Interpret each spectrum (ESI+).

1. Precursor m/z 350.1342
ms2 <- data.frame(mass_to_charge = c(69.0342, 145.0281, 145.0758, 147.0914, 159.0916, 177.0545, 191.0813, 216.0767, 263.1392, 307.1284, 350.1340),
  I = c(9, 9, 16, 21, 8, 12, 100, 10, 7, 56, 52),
  label = c("C4H5O+", "C9H5O2+", "C9H9N2+", "C9H11N2+", "C10H11N2+", "C10H9O3+", "C10H11N2O2+", "C11H10N3O2+", "C14H19N2O3+ (C2HNO3 lost)", "C15H19N2O5+ (HNCO lost)", "precursor"))
-> Ion C16H20N3O6+, likely [M+H]+ of C16H19N3O6; structure open. CE 27.5.

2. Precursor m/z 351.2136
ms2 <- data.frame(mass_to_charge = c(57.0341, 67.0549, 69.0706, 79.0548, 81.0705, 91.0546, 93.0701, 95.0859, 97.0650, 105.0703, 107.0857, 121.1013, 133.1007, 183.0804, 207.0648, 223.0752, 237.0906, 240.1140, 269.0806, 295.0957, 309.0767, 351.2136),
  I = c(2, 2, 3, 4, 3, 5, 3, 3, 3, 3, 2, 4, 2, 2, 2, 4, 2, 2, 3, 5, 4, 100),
  label = c("C3H5O+", "C5H7+", "C5H9+", "C6H7+", "C6H9+", "C7H7+", "C7H9+", "C7H11+", "C6H9O+", "C8H9+", "C8H11+", "C9H13+", "C10H13+", NA, NA, NA, NA, NA, NA, NA, NA, "precursor"))
-> Ion formula probably C18H32NaO5+. The call may need more than this one scan. CE 27.5.

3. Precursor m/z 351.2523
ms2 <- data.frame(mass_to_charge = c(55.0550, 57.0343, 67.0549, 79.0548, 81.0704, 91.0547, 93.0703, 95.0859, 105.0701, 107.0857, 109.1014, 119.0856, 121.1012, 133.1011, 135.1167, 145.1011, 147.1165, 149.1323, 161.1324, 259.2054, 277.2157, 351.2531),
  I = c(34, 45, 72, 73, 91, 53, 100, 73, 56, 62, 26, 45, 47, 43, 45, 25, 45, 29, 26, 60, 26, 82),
  label = c("C4H7+", "C3H5O+", "C5H7+", "C6H7+", "C6H9+", "C7H7+", "C7H9+", "C7H11+", "C8H9+", "C8H11+", "C8H13+", "C9H11+", "C9H13+", "C10H13+", "C10H15+", "C11H13+", "C11H15+", "C11H17+", "C12H17+", "C18H27O+ (C3H8O3 lost)", "C18H29O2+ (C3H6O2 lost)", "precursor"))
-> Ion C21H35O4+, likely [M+H]+ of C21H34O4; structure open. CE 27.5.

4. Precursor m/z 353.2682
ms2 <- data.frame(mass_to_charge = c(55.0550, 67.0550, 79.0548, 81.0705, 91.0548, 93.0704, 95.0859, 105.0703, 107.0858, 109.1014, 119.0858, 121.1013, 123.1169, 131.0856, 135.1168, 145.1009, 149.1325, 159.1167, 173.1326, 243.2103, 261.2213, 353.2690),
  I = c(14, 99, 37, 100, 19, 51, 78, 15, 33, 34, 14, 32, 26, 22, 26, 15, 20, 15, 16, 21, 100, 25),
  label = c("C4H7+", "C5H7+", "C6H7+", "C6H9+", "C7H7+", "C7H9+", "C7H11+", "C8H9+", "C8H11+", "C8H13+", "C9H11+", "C9H13+", "C9H15+", "C10H11+", "C10H15+", "C11H13+", "C11H17+", "C12H15+", "C13H17+", "C18H27+", "C18H29O+ (C3H8O3 lost)", "precursor"))
-> Tentatively the lipid MG 18:3 (C21H36O4, [M+H]+). CE 27.5.

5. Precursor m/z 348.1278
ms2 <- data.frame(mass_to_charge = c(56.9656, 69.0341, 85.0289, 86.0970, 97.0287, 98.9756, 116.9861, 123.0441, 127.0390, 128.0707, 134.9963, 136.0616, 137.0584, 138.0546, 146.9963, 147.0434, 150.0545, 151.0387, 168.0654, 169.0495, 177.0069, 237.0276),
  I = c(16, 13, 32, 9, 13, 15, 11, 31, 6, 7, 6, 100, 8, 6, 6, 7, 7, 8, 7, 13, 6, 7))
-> Composition C14H22NO9+; not identified further. CE 27.5.

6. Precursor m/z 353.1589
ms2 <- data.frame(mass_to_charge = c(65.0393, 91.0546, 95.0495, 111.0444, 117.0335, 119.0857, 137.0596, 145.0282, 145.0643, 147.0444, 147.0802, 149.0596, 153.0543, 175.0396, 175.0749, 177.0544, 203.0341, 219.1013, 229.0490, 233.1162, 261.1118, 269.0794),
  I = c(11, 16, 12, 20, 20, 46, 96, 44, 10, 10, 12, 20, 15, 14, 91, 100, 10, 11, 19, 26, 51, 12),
  label = c("C5H5+", "C7H7+", "C6H7O+", "C6H7O2+", "C8H5O+", "C9H11+", "C8H9O2+", "C9H5O2+", "C10H9O+", "C9H7O2+", "C10H11O+", "C9H9O2+", "C8H9O3+", "C10H7O3+", "C11H11O2+", "C10H9O3+", NA, "C13H15O3+", NA, "C14H17O3+", "C15H17O4+ (C3H8O3 lost)", NA))
-> Ion formula probably C18H25O7+. CE 27.5.

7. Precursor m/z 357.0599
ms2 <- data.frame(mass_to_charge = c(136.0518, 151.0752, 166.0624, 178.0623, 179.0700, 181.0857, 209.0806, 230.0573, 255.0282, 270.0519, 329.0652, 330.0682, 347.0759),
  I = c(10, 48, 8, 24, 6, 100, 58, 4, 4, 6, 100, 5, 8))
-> Ion formula probably C18H13O8+. CE 27.5.

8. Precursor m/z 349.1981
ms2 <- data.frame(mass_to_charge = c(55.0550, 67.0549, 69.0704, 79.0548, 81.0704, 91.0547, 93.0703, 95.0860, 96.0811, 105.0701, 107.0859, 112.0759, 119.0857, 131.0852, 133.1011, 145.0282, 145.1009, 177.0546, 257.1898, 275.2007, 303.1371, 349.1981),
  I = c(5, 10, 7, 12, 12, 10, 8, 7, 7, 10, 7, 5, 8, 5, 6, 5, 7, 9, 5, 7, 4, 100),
  label = c("C4H7+", "C5H7+", "C5H9+", "C6H7+", "C6H9+", "C7H7+", "C7H9+", "C7H11+", NA, "C8H9+", "C8H11+", NA, "C9H11+", "C10H11+", "C10H13+", "C9H5O2+", "C11H13+", "C10H9O3+", "C18H25O+ (H5NaO4 lost)", "C18H27O2+ (H3NaO3 lost)", NA, "precursor"))
-> Ion C18H30NaO5+, likely [M+Na]+ of C18H30O5; structure open. CE 27.5.

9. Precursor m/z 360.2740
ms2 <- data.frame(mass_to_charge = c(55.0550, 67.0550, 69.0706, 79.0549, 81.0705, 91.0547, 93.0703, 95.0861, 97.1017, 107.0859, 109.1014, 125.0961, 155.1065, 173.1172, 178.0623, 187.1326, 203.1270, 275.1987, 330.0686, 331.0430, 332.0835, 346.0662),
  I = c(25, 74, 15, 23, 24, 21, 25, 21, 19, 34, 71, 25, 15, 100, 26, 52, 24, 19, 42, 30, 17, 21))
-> By mass alone: 173.1172 C9H17O3+, 155.1065 C9H15O2+, 125.0961 C8H13O+, 109.1014 C8H13+, 107.0859 C8H11+, 97.1017 C7H13+, 95.0861 C7H11+, 93.0703 C7H9+, 91.0547 C7H7+. No formula scored well. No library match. CE 27.5.

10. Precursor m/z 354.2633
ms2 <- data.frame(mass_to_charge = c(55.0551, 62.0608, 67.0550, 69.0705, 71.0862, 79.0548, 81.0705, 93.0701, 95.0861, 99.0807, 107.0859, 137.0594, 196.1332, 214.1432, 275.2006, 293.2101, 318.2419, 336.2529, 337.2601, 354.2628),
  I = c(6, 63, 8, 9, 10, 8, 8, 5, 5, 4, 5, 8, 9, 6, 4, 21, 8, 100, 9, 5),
  label = c("C4H7+", "C2H8NO+", "C5H7+", "C5H9+", "C5H11+", "C6H7+", "C6H9+", "C7H9+", "C7H11+", "C6H11O+", "C8H11+", "C8H9O2+", "C11H18NO2+", "C11H20NO3+", "C18H27O2+ (C2H9NO2 lost)", "C18H29O3+ (C2H7NO lost)", "C20H32NO2+ (2 H2O lost)", "C20H34NO3+ (H2O lost)", NA, "precursor"))
-> Tentatively the lipid NAE 18:3;O2 (C20H35NO4, [M+H]+). CE 27.5.

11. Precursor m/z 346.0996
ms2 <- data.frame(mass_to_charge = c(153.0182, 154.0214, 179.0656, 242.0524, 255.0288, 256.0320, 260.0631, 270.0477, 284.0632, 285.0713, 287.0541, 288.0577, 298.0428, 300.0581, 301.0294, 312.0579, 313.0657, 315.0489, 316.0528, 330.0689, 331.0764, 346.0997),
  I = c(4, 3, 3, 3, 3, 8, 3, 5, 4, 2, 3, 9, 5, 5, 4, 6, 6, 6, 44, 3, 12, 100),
  label = c(NA, NA, NA, NA, NA, "C15H8ClFN+ (C4H10O2 lost)", "C15H12ClFN+ (C4H6O2 lost)", "C16H10ClFN+ (C3H8O2 lost)", "C17H12ClFN+ (C2H6O2 lost)", NA, NA, "C16H12ClFNO+ (C3H6O lost)", "C17H10ClFNO+ (C2H8O lost)", "C17H12ClFNO+ (C2H6O lost)", NA, "C18H12ClFNO+ (CH6O lost)", "C18H13ClFNO+•", NA, "C17H12ClFNO2+ (C2H6 lost)", "C18H14ClFNO2+ (CH4 lost)", "C18H15ClFNO2+•", "precursor"))
-> Ion formula probably C19H18ClFNO2+. CE 27.5.
Ranked candidates: COc1cc(Cl)cc2c(-c3ccc(F)cc3)c(C(C)C)[n+]([O-])cc12 as [M+H]+, p=0.14; COc1cc2cc(C)[n+](-c3c(F)cccc3Cl)c(C)c2cc1OC as [M]+, p=0.04; something else, p=0.82

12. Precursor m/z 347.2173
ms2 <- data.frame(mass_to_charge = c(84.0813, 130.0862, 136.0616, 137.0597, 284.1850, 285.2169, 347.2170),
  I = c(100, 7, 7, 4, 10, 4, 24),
  label = c("C5H10N+", "C6H12NO2+ (piece *CNC(=O)OC(C)(C)C)", NA, "C8H9O2+", "C15H26NO4+ (CH5NO2 lost)", "C15H29N2O3+ (CH2O3 lost)", "precursor"))
-> Likely CC(C)(C)OC(=O)NCCCCC(NC(=O)OC(C)(C)C)C(=O)O (C16H30N2O6, [M+H]+). CE 27.5.
Ranked candidates for C16H30N2O6 [M+H]+: CC(C)(C)OC(=O)NCCCCC(NC(=O)OC(C)(C)C)C(=O)O, p=0.71; something else, p=0.29

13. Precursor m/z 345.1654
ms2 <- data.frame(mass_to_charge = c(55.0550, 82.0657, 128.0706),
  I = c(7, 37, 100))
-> Candidate ion formulas, none certain: C15H25N2O7+, score 0.79. Top candidate: [M+H]+ of C15H24N2O7. Assuming C15H25N2O7+: fragment formulas: 128.0706 C6H10NO2+, 82.0657 C5H8N+, 55.0550 C4H7+. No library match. CE 27.5.

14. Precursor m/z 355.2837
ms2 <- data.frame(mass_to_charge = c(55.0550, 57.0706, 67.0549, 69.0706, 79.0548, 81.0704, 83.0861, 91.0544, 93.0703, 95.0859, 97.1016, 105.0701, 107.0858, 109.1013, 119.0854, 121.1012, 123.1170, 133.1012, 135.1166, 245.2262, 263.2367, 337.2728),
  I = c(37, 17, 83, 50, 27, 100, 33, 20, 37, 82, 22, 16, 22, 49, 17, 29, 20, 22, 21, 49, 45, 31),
  label = c("C4H7+", "C4H9+", "C5H7+", "C5H9+", "C6H7+", "C6H9+", "C6H11+", "C7H7+", "C7H9+", "C7H11+", "C7H13+", "C8H9+", "C8H11+", "C8H13+", "C9H11+", "C9H13+", "C9H15+", "C10H13+", "C10H15+", "C18H29+", "C18H31O+ (C3H8O3 lost)", "C21H37O3+ (H2O lost)"))
-> Composition C21H39O4+; not identified further. CE 27.5.

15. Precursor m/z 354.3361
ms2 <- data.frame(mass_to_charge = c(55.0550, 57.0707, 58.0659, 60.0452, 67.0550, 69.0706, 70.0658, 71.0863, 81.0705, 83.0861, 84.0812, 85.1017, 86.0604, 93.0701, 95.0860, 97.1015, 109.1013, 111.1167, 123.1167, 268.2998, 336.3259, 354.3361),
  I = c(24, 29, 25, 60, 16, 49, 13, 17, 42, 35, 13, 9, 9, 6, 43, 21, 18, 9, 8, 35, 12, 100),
  label = c("C4H7+", "C4H9+", "C3H8N+", "C2H6NO+", "C5H7+", "C5H9+", "C4H8N+", "C5H11+", "C6H9+", "C6H11+", "C5H10N+", "C6H13+", "C4H8NO+", "C7H9+", "C7H11+", "C7H13+", "C8H13+", "C8H15+", "C9H15+", "C18H38N+ (C4H6O2 lost)", "C22H42NO+ (H2O lost)", "precursor"))
-> Ion C22H44NO2+, likely [M+H]+ of C22H43NO2; structure open. CE 27.5.

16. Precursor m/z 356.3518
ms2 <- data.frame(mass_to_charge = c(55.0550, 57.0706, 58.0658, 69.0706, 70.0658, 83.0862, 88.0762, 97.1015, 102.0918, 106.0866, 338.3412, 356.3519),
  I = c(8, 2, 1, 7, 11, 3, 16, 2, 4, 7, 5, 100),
  label = c("C4H7+", "C4H9+", "C3H8N+", "C5H9+", "C4H8N+", "C6H11+", "C4H10NO+", "C7H13+", "C5H12NO+", "C4H12NO2+", "C22H44NO+ (H2O lost)", "precursor"))
-> [M+H]+ of C22H45NO2; probably n-oleyldiethanolamine, CCCCCCCCC=CCCCCCCCCN(CCO)CCO or a near isomer. CE 27.5.
Ranked candidates for C22H45NO2 [M+H]+: n-oleyldiethanolamine, CCCCCCCCC=CCCCCCCCCN(CCO)CCO, p=0.72; something else, p=0.28

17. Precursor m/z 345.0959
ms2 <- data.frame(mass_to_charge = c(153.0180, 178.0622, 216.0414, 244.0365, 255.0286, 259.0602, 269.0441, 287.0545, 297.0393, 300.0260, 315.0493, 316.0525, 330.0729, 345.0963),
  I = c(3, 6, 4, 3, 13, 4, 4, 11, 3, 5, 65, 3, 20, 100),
  label = c("C7H5O4+", NA, NA, NA, NA, "C14H11O5+ (C4H6O2 lost)", "C15H9O5+ (C3H8O2 lost)", "C15H11O6+ (C3H6O lost)", "C16H9O6+ (C2H8O lost)", NA, "C16H11O7+ (C2H6 lost)", NA, "C17H14O7+•", "precursor"))
-> [M+H]+ of C18H16O7; a weak lead is 7-demethylrobustigenin, COc1cc(OC)c(-c2coc3cc(O)cc(O)c3c2=O)cc1OC or something close to it. CE 27.5.
Ranked candidates for C18H16O7 [M+H]+: 7-demethylrobustigenin, COc1cc(OC)c(-c2coc3cc(O)cc(O)c3c2=O)cc1OC, p=0.42; something else, p=0.58

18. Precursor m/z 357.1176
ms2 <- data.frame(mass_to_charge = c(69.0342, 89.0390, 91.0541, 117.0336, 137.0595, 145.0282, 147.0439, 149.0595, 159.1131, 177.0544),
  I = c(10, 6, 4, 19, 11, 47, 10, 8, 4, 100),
  label = c("C4H5O+", "C7H5+", "C7H7+", "C8H5O+", "C8H9O2+", "C9H5O2+", "C9H7O2+", "C9H9O2+", NA, "C10H9O3+"))
-> [M+H]+ of C16H20O9; probably Feruloyl Hexoside, COc1cc(C=CC(=O)OC2OC(CO)C(O)C(O)C2O)ccc1O or a near isomer. CE 27.5.
Ranked candidates for C16H20O9 [M+H]+: Feruloyl Hexoside, COc1cc(C=CC(=O)OC2OC(CO)C(O)C(O)C2O)ccc1O, p=0.12; COc1cc(C=CC(=O)O)ccc1OC1OC(CO)C(O)C(O)C1O, p=0.04; something else, p=0.84

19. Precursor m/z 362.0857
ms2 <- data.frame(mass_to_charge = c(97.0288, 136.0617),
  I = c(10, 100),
  label = c("C5H5O2+", "C5H6N5+"))
-> Ion C11H17N5O7P+, likely [M+H]+ of C11H16N5O7P; structure open. CE 27.5.
Ranked candidates for C11H16N5O7P [M+H]+: COP(=O)(O)OCC1OC(n2cnc3c(N)ncnc32)C(O)C1O, p=0.42; something else, p=0.58

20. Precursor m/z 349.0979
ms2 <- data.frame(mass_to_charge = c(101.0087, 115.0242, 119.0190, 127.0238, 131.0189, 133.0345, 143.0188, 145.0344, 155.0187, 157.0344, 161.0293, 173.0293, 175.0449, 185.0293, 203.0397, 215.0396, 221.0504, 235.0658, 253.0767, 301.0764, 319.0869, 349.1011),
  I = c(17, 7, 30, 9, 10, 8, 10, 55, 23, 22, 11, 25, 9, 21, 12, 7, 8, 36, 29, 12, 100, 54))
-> Mass differences fit CH2O to 319.0869, C6H10O4 to 203.0397. No formula scored well. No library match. CE 27.5.

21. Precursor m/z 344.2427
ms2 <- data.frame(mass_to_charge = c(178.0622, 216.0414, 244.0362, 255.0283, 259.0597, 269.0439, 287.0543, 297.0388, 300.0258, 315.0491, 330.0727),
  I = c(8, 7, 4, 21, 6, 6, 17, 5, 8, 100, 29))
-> Ion formula probably C18H34NO5+. The call may need more than this one scan. Some main peaks are unassigned, so the spectrum may be mixed. CE 27.5.

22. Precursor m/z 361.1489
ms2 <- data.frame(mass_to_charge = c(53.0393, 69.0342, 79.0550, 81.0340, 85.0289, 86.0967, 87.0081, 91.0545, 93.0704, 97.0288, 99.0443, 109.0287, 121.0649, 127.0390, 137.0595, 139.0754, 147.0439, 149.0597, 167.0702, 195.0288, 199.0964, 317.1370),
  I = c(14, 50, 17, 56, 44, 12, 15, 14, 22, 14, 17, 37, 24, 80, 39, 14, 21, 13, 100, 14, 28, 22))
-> Mass differences fit C6H10O5 to 199.0964. By mass alone: 139.0754 C8H11O2+, 127.0390 C6H7O3+, 121.0649 C8H9O+, 109.0287 C6H5O2+, 99.0443 C5H7O2+, 97.0288 C5H5O2+, 93.0704 C7H9+, 91.0545 C7H7+, 87.0081 C3H3O3+, 86.0967 C5H12N+, 85.0289 C4H5O2+, 81.0340 C5H5O+. No formula scored well. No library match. CE 27.5.
